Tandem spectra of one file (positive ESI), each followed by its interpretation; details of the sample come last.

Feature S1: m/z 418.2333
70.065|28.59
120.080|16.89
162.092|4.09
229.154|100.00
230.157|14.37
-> Fragments with one fitting formula: 120.080 C8H10N+, 70.065 C4H8N+. Commonly read as 120.080 (phenylalanine immonium), 70.065 (proline immonium), though other structures fit. tR 6.8 min.

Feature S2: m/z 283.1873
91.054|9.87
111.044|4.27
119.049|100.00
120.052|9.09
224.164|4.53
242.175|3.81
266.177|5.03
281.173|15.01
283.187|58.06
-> Not annotated. tR 8.6 min.

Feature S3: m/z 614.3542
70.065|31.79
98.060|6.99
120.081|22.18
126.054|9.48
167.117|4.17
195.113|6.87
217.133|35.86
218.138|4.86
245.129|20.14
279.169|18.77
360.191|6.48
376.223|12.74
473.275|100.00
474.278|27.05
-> Fragments with one fitting formula: 120.081 C8H10N+, 70.065 C4H8N+. Commonly read as 120.081 (phenylalanine immonium), 70.065 (proline immonium), though other structures fit. tR 7.6 min.

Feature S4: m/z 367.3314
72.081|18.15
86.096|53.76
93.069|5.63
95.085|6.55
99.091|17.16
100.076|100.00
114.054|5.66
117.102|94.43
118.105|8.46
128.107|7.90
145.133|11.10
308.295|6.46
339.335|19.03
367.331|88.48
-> Tentative formulas, best first: C22H43N2O2+, score 0.86. The first would be C22H42N2O2 as [M+H]+. Assuming C22H43N2O2+: fragment formulas: 339.335 C21H43N2O+, 308.295 C20H38NO+, 145.133 C7H17N2O+, 128.107 C7H14NO+, 117.102 C5H13N2O+, 114.054 C5H8NO2+, 100.076 C5H10NO+, 99.091 C5H11N2+, 95.085 C7H11+, 93.069 C7H9+, 86.096 C5H12N+, 72.081 C4H10N+. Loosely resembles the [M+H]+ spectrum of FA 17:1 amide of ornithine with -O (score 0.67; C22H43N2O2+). tR 13.3 min.

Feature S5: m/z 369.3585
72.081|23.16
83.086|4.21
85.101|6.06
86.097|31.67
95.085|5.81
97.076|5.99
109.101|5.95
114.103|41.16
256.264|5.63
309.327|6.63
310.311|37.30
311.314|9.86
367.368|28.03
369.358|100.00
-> Likely formula C21H44N4O ([M+H]+, ion C21H45N4O+). (p = 0.93). tR 12.2 min.
Peaks: 72.081 C4H10N+; 83.086 C6H11+; 85.101 C6H13+; 86.097 C5H12N+; 95.085 C7H11+; 97.076 C5H9N2+; 109.101 C8H13+; 114.103 C5H12N3+; 256.264 C16H34NO+; 309.327 C20H41N2+ loss of CH4N2O; 310.311 C20H40NO+ loss of CH5N3; 369.358 C21H45N4O+ precursor
Structure candidates for C21H44N4O [M+H]+, most likely first: N-[4-(diaminomethylideneamino)butyl]hexadecanamide, CCCCCCCCCCCCCCCC(=O)NCCCCN=C(N)N (0.18); something else (0.82)

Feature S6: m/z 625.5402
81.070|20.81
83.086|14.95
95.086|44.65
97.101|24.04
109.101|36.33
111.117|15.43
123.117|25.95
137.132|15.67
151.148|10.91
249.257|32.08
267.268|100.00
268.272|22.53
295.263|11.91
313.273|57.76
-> Tentative composition C38H73O6+. Likely class: Glycerolipids. (p = 0.74). tR 15.2 min.
Peaks: 81.070 C6H9+; 83.086 C6H11+; 95.086 C7H11+; 97.101 C7H13+; 109.101 C8H13+; 111.117 C8H15+; 123.117 C9H15+; 137.132 C10H17+; 151.148 C11H19+; 249.257 C18H33+; 267.268 C18H35O+; 295.263 C19H35O2+; 313.273 C19H37O3+

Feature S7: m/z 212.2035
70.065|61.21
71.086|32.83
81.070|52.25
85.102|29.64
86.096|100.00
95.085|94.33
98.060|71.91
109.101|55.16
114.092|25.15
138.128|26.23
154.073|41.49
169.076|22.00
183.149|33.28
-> Unassigned. tR 14.2 min.

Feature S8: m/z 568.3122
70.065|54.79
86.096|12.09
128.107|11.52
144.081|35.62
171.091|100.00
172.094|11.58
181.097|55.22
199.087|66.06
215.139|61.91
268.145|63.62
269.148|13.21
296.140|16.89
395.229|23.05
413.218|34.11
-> Fragments with one fitting formula: 171.091 C11H11N2+, 144.081 C10H10N+, 86.096 C5H12N+, 70.065 C4H8N+. Commonly read as 70.065 (proline immonium), though other structures fit. tR 8.2 min.

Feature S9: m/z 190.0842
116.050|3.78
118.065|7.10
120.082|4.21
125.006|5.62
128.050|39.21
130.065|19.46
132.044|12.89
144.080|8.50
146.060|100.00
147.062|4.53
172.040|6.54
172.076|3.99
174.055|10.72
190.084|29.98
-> Composition C9H13NNaO2+; not identified further. This ion alone may not settle the call. tR 3.6 min.

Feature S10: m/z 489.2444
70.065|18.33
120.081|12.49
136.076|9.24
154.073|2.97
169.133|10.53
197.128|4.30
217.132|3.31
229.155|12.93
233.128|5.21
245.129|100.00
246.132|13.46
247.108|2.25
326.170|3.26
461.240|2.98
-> The ion at 245.129 would be the monomer if this is a proton-bound dimer. Fragments with one fitting formula: 120.081 C8H10N+, 70.065 C4H8N+. Commonly read as 70.065 (proline immonium), though other structures fit. Tentative formulas, best first: C22H37N2O10+, score 0.24. tR 4.8 min.

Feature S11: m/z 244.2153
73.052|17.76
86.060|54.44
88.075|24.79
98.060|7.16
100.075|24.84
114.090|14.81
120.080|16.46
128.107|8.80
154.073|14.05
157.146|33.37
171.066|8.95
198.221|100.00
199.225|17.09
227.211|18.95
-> Unknown. tR 9.2 min.

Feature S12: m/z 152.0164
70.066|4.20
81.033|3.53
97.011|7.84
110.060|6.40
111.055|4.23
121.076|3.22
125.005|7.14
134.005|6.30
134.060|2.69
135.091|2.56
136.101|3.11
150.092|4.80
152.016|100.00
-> Likely formula C7H5NOS ([M+H]+, ion C7H6NOS+). tR 3.4 min.

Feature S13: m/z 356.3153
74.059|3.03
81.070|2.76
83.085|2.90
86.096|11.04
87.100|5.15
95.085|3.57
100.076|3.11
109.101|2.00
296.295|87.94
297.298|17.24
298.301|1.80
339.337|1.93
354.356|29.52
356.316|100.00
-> Likely formula C21H41NO3 ([M+H]+, ion C21H42NO3+). (p = 0.87). tR 11.6 min.
Peaks: 86.096 C5H12N+; 95.085 C7H11+; 296.295 C19H38NO+ loss of C2H4O2; 356.316 C21H42NO3+ precursor

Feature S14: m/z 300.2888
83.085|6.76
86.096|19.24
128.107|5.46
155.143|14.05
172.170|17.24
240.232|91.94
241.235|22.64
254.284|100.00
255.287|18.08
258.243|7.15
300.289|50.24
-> Likely CCCCCCCCCCCCNC(C(=O)O)C(C)CC or a close isomer (C18H37NO2, [M+H]+). Likely class: Carboxylic acids and derivatives. (p = 0.78). tR 12.0 min.
Peaks: 83.085 C6H11+; 86.096 C5H12N+; 128.107 C7H14NO+; 155.143 C10H19O+; 172.170 C10H22NO+; 240.232 C15H30NO+ loss of C3H8O; 254.284 C17H36N+ loss of CH2O2; 258.243 C15H32NO2+ loss of C3H6; 300.289 C18H38NO2+ precursor
Structure candidates for C18H37NO2 [M+H]+, most likely first: CCCCCCCCCCCCNC(C(=O)O)C(C)CC (0.78); 2-(dodecylamino)-4-methylpentanoic acid, CCCCCCCCCCCCNC(CC(C)C)C(=O)O (0.05); something else (0.17)

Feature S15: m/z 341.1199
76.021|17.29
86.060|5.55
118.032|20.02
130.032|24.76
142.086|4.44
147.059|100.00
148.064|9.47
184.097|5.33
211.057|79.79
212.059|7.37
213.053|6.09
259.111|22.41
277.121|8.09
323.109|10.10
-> Neutral losses: H2O to 323.109. Fragments with one fitting formula: 86.060 C4H8NO+. tR 1.9 min.

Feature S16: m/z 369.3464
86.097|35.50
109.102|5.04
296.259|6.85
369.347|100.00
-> Likely formula C22H44N2O2 ([M+H]+, ion C22H45N2O2+). (p = 0.72). tR 10.9 min.
Peaks: 86.097 C5H12N+; 109.102 C8H13+; 296.259 C18H34NO2+ loss of C4H11N; 369.347 C22H45N2O2+ precursor
Structure candidates for C22H44N2O2 [M+H]+, most likely first: N-[(2S)-1-amino-4-methyl-1-oxopentan-2-yl]hexadecanamide, CCCCCCCCCCCCCCCC(=O)NC(CC(C)C)C(N)=O (0.27); CCN(CC)CCCNC(=O)CC(CCC(C)C)C1CCOC(C)(C)C1 (0.13); CCCCCCCCCCCC(=O)NC(C(=O)NCCCC)C(C)CC (0.09); CCCCCCCCCCCC(=O)NC(CC(C)C)C(=O)NCCCC (0.06); CCCCCCCCCCCCCC(=O)NC(C(=O)NCC)C(C)CC (0.06); something else (0.39)

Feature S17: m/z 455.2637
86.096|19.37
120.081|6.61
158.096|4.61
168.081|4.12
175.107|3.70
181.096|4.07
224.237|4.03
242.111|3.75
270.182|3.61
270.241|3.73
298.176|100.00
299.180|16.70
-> Fragments with one fitting formula: 120.081 C8H10N+, 86.096 C5H12N+. Commonly read as 86.096 (leucine or isoleucine immonium), though other structures fit. Tentative formulas, best first: C25H35N4O4+, score 0.08. tR 9.8 min.

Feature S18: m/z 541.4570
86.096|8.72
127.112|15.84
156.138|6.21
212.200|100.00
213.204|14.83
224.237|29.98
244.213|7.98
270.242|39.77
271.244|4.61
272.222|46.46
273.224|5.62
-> Tentative formulas, best first: C31H61N2O5+, score 0.84. Assuming C31H61N2O5+: fragment formulas: 272.222 C15H30NO3+, 270.242 C16H32NO2+, 224.237 C15H30N+, 212.200 C13H26NO+, 156.138 C9H18NO+, 127.112 C8H15O+, 86.096 C5H12N+. tR 9.9 min.

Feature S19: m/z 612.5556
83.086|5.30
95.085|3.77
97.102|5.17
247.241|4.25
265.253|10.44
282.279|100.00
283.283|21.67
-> Tentative composition C37H74NO5+. (p = 0.63). tR 14.8 min.
Peaks: 83.086 C6H11+; 97.102 C7H13+; 247.241 C18H31+; 265.253 C18H33O+; 282.279 C18H36NO+

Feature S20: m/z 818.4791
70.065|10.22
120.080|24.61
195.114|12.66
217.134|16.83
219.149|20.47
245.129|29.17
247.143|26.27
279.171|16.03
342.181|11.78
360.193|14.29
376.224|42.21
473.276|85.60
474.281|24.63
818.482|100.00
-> Fragments with one fitting formula: 120.080 C8H10N+, 70.065 C4H8N+. Commonly read as 120.080 (phenylalanine immonium), though other structures fit. tR 7.8 min.

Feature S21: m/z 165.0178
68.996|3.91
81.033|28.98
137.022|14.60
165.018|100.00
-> Likely formula C8H4O4 ([M+H]+, ion C8H5O4+). (p = 0.88). tR 11.0 min.
Peaks: 68.996 C3HO2+ loss of C5H4O2; 81.033 C5H5O+ loss of C3O3; 137.022 C7H5O3+ loss of CO; 165.018 C8H5O4+ precursor
Structure candidates for C8H4O4 [M+H]+, most likely first: 3-(2-oxofuran-3-ylidene)furan-2-one, O=C1OC=CC1=C1C=COC1=O (0.29); 3,4-dihydroxybicyclo[4.2.0]octa-1,3,5-triene-7,8-dione, O=c1c(=O)c2cc(O)c(O)cc12 (0.13); 3,6-dimethylidenecyclohexane-1,2,4,5-tetrone, C=c1c(=O)c(=O)c(=C)c(=O)c1=O (0.12); something else (0.46)

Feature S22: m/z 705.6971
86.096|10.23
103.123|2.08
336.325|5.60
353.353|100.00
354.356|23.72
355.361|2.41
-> Likely formula C22H44N2O ([2M+H]+, ion C44H89N4O2+). This ion alone may not settle the call. (p = 0.74). tR 11.7 min.
Peaks: 86.096 C5H12N+; 336.325 C22H42NO+; 353.353 C22H45N2O+

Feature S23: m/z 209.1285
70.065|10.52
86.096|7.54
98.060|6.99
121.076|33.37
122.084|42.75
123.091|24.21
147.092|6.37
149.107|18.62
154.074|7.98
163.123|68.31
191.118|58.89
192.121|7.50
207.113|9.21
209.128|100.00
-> Composition C11H17N2O2+; not identified further. A better scan would help confirm this. (p = 0.90). tR 4.5 min.
Peaks: 70.065 C4H8N+; 86.096 C5H12N+; 98.060 C5H8NO+; 121.076 C7H9N2+ loss of C4H8O2; 122.084 C7H10N2+•; 123.091 C7H11N2+ loss of C4H6O2; 147.092 C9H11N2+ loss of C2H6O2; 149.107 C9H13N2+ loss of C2H4O2; 154.074 C7H10N2O2+•; 163.123 C10H15N2+ loss of CH2O2; 191.118 C11H15N2O+ loss of H2O; 209.128 C11H17N2O2+ precursor

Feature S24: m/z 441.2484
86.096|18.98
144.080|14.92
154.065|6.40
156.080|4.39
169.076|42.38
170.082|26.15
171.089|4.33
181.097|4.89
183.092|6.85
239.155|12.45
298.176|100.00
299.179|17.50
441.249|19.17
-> Likely formula C24H32N4O4 ([M+H]+, ion C24H33N4O4+). (p = 0.86). tR 9.2 min.
Peaks: 86.096 C5H12N+; 144.080 C10H10N+; 154.065 C11H8N+; 156.080 C11H10N+; 169.076 C11H9N2+; 170.082 C8H12NO3+; 181.097 C9H13N2O2+; 183.092 C12H11N2+; 239.155 C16H19N2+; 298.176 C14H24N3O4+; 441.249 C24H33N4O4+ precursor

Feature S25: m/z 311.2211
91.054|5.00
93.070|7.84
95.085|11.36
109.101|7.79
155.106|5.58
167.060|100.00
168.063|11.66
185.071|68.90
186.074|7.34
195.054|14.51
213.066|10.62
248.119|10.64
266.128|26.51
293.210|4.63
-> Fragments with one fitting formula: 109.101 C8H13+, 95.085 C7H11+, 93.070 C7H9+. tR 9.5 min.

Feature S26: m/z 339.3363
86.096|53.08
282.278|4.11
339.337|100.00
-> Tentative composition C21H43N2O+. (p = 0.77). tR 11.0 min.
Peaks: 86.096 C5H12N+; 282.278 C18H36NO+ loss of C3H7N; 339.337 C21H43N2O+ precursor

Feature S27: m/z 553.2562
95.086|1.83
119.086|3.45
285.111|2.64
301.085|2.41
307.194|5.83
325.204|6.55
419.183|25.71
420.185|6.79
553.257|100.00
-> Fragments with one fitting formula: 119.086 C9H11+, 95.086 C7H11+. tR 15.4 min.

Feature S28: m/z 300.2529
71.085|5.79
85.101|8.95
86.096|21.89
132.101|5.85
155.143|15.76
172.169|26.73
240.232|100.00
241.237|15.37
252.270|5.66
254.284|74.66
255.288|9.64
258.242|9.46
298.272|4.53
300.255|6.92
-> Likely formula C17H33NO3 ([M+H]+, ion C17H34NO3+). (p = 0.88). tR 12.0 min.
Peaks: 71.085 C5H11+; 85.101 C6H13+; 86.096 C5H12N+; 132.101 C6H14NO2+; 155.143 C10H19O+; 172.169 C10H22NO+; 240.232 C15H30NO+ loss of C2H4O2; 258.242 C15H32NO2+ loss of C2H2O; 300.255 C17H34NO3+ precursor

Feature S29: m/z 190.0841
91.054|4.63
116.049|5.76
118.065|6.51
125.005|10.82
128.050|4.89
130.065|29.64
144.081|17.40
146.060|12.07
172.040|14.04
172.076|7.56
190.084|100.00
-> Composition C9H13NNaO2+; not identified further. This ion alone may not settle the call. tR 4.2 min.

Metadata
Organism or sample type: Burkholderia
Mass spectrometer: impact
Medium: LB
Time: 48 h
Extract: ethyl acetate
Strain: Burkholderia cenocepacia K56-2
Project: Burkholderia trimethoprim LB
Tags: Burkholderia, Trimethoprim
